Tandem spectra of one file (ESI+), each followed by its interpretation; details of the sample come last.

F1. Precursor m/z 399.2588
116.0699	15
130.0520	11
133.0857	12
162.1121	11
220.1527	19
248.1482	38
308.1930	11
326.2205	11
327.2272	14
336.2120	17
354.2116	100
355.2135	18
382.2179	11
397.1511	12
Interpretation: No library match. Formula: undetermined. Losses from the precursor: C3H9NO2 to 308.1930. Small ions: 116.0699 C5H10NO2+. tR 135 s.

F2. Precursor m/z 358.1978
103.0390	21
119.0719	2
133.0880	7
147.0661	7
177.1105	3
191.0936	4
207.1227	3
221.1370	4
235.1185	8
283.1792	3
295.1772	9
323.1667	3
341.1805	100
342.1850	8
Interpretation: Tentative composition C21H28NO4+. This scan alone may not settle the call. Much of the strong signal is not assigned to this ion. tR 141 s.

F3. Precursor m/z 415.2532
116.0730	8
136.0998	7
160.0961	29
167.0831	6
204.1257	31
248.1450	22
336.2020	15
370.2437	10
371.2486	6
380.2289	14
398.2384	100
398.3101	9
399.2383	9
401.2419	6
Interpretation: Tentative composition C18H39O10+. This scan alone may not settle the call. Much of the strong signal is not assigned to this ion. tR 143 s.

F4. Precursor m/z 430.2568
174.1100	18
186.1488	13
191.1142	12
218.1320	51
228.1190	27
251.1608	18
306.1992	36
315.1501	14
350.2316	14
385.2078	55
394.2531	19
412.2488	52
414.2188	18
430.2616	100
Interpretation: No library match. Formula: undetermined. Losses from the precursor: H2O to 412.2488. tR 145 s.

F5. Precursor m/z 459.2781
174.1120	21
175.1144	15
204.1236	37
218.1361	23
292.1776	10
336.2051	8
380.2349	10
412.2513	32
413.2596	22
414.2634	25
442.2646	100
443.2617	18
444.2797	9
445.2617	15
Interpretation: Tentative composition C20H43O11+. This scan alone may not settle the call. Much of the strong signal is not assigned to this ion. tR 148 s.

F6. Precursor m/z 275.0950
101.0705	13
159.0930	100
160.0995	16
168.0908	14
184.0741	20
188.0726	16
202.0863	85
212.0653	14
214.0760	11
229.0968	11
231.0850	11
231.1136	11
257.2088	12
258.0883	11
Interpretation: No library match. Tentative formulas, best first: C14H16N2O2P+ (69% of fragment height). If right, neutral C14H15N2O2P, [M+H]+. Small ions: 101.0705 C4H9N2O+. tR 148 s.

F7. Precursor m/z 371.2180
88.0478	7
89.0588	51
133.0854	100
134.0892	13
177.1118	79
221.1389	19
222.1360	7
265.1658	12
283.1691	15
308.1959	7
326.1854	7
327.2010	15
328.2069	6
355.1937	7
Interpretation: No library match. Formula: undetermined. Small ions: 89.0588 C4H9O2+. tR 149 s.

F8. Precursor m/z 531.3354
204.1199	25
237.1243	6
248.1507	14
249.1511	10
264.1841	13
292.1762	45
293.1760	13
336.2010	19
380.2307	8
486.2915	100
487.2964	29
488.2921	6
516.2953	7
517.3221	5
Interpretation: Tentative composition C24H51O12+. This ion alone may not settle the call. Much of the strong signal is not assigned to this ion. tR 158 s.

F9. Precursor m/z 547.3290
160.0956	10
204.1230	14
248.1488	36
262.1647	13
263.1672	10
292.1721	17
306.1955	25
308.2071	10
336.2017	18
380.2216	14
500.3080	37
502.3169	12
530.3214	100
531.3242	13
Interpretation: Tentative composition C24H51O13+. This scan alone may not settle the call. Much of the strong signal is not assigned to this ion. tR 162 s.

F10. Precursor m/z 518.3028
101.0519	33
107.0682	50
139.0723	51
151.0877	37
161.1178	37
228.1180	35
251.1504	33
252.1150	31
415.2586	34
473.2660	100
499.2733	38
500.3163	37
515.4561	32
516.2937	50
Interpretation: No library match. Formula: undetermined. tR 164 s.

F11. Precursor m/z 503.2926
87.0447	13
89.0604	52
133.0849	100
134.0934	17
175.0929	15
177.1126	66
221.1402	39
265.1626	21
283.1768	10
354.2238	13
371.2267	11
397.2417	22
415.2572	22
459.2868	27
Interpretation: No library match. Formula: undetermined. Small ions: 89.0604 C4H9O2+, 87.0447 C4H7O2+. tR 167 s.

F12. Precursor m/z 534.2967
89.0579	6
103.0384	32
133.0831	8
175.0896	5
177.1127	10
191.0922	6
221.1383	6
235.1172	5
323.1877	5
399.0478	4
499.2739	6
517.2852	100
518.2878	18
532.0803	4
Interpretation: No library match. Formula: undetermined. Small ions: 103.0384 C4H7O3+, 89.0579 C4H9O2+. tR 170 s.

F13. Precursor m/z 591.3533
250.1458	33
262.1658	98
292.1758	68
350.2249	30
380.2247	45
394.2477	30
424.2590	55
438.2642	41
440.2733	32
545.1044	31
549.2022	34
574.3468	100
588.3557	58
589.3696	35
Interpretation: Tentative composition C26H55O14+. This scan alone may not settle the call. Much of the strong signal is not assigned to this ion. tR 170 s.

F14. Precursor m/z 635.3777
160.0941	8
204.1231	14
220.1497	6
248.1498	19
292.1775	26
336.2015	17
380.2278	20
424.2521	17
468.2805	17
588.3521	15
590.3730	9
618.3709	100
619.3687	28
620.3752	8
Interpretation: Tentative composition C28H59O15+. This scan alone may not settle the call. Much of the strong signal is not assigned to this ion. tR 173 s.

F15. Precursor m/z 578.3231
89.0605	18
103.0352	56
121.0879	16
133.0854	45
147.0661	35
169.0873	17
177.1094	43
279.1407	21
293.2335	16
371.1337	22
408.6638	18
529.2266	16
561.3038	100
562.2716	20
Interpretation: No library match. Formula: undetermined. Small ions: 89.0605 C4H9O2+. tR 174 s.

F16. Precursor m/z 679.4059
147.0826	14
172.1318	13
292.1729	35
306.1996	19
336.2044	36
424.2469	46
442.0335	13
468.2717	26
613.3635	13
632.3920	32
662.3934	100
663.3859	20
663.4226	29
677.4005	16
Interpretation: Tentative composition C30H63O16+. This scan alone may not settle the call. Much of the strong signal is not assigned to this ion. tR 179 s.

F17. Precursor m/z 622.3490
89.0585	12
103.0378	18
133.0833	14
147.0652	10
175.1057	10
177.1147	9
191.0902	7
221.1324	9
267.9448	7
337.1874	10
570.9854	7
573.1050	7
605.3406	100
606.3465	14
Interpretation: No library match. Formula: undetermined. Small ions: 103.0378 C4H7O3+, 89.0585 C4H9O2+. tR 179 s.

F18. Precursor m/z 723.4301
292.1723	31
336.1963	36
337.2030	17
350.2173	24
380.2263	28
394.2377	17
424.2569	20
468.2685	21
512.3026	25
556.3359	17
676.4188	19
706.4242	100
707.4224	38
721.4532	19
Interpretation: Tentative composition C32H67O17+. This scan alone may not settle the call. Much of the strong signal is not assigned to this ion. tR 181 s.

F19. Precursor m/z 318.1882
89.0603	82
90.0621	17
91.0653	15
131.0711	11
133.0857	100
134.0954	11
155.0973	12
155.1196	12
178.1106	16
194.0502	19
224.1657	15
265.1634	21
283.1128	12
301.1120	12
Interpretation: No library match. Tentative formulas, best first: C15H28NO6+ (49% of fragment height). Small ions: 89.0603 C4H9O2+. tR 181 s.

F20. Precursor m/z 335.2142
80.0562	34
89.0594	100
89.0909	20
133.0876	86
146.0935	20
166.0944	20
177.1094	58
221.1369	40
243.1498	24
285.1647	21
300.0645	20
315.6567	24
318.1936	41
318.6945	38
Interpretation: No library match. Formula: undetermined. Small ions: 89.0594 C4H9O2+. tR 182 s.

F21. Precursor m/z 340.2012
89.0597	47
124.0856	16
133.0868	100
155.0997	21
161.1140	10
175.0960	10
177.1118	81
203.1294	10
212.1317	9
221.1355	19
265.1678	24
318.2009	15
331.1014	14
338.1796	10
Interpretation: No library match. Formula: undetermined. Losses from the precursor: C2H5NO2 to 265.1678. Small ions: 89.0597 C4H9O2+. tR 185 s.

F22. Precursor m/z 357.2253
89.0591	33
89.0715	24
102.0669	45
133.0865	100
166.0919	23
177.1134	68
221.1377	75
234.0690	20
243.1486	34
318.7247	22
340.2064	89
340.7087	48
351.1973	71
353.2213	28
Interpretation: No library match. Formula: undetermined. Small ions: 89.0715 C3H9N2O+, 89.0591 C4H9O2+. tR 185 s.

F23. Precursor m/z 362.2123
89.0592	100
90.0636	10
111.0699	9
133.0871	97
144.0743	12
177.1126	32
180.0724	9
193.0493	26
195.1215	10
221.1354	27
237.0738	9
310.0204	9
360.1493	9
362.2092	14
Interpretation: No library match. Formula: undetermined. Small ions: 89.0592 C4H9O2+. tR 189 s.

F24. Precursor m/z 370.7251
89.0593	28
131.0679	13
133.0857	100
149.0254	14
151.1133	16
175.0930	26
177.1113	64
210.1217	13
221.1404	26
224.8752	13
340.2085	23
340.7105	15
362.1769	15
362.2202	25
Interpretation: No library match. Formula: undetermined. Small ions: 151.1133 C10H15O+, 89.0593 C4H9O2+. tR 189 s.

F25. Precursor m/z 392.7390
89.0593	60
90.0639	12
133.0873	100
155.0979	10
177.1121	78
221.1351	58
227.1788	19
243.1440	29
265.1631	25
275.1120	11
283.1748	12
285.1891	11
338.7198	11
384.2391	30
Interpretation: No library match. Formula: undetermined. Small ions: 89.0593 C4H9O2+. tR 192 s.

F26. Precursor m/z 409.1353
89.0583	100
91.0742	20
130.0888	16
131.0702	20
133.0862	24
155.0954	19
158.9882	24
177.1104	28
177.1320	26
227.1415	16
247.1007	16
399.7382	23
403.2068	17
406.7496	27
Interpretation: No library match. Tentative formulas, best first: C20H20F3N2O4+ (85% of fragment height). Small ions: 91.0742 C4H11O2+, 89.0583 C4H9O2+. tR 195 s.

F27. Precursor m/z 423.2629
89.0589	40
133.0865	100
177.1117	65
221.1390	33
249.1186	11	C8H17N4O5+ (loss of C13H18)
254.1370	12	C13H20NO4+ (loss of C8H15N3O)
309.1910	14	C15H25N4O3+ (loss of C6H10O2)
375.2110	12
406.2462	35
406.7605	16
414.7613	46
415.2549	29
417.2439	29
421.2190	15
Interpretation: Tentative composition C21H35N4O5+. The call may need more than this one scan. tR 196 s.

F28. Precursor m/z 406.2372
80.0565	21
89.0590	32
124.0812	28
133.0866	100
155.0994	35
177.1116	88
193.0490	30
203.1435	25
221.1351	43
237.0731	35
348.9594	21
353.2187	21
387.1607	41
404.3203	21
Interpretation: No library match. Formula: undetermined. Small ions: 89.0590 C4H9O2+. tR 197 s.

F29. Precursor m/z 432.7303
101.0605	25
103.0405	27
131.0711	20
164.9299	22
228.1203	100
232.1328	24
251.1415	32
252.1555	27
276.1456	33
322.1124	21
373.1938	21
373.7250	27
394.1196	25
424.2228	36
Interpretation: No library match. Formula: undetermined. tR 198 s.

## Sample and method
Species: Homo sapiens
Acquired on: maXis
Preparation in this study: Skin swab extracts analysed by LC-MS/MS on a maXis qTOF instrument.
Material: skin swab extract
Study: skin swabs
